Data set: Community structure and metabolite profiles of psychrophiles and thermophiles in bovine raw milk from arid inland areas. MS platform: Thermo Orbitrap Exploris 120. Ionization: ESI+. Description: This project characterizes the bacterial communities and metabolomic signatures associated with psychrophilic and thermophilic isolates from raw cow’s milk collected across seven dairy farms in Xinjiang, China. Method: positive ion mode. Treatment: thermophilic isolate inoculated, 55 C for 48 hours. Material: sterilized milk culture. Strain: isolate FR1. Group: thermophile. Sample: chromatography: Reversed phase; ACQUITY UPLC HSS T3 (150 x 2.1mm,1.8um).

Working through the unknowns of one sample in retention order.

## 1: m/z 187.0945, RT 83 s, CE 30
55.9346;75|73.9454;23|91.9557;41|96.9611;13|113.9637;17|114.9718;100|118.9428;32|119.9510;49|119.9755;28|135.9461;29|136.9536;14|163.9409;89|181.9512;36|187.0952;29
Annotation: Likely inorganic or metal-containing ion. The spectrum may be mixed.

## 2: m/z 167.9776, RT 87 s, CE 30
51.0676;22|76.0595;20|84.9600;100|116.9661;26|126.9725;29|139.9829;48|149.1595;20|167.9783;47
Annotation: Likely inorganic or metal-containing ion.

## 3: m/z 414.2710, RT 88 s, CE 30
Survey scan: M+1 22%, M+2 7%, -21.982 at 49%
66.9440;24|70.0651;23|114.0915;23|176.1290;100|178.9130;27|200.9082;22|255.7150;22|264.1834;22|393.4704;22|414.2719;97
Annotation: Low-mass fragments fit 114.0915 C6H12NO+, 70.0651 C4H8N+. Often a marker: 70.0651 (proline immonium); isomers are possible.

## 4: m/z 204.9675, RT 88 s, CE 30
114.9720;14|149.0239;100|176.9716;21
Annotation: Likely inorganic or metal-containing ion. This scan alone may not settle the call. The spectrum may be mixed.

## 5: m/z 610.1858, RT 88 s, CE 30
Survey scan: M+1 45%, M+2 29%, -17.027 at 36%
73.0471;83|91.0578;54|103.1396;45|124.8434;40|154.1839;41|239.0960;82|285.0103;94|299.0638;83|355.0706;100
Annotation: Likely siloxane background ion.

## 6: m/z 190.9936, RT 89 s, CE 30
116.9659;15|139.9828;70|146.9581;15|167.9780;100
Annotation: Likely inorganic or metal-containing ion. This scan alone may not settle the call.

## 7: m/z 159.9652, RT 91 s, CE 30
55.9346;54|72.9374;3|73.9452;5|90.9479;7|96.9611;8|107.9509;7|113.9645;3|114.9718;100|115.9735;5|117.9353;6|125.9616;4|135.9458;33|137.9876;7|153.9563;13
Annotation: Likely inorganic or metal-containing ion. The spectrum may be mixed.

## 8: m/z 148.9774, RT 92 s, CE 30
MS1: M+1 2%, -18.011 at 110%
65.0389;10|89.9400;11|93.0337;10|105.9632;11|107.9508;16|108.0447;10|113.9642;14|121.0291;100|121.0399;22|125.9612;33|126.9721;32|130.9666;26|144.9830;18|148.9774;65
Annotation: Likely iron adduct ion: FeC3H6N2Na+. This scan alone may not settle the call.
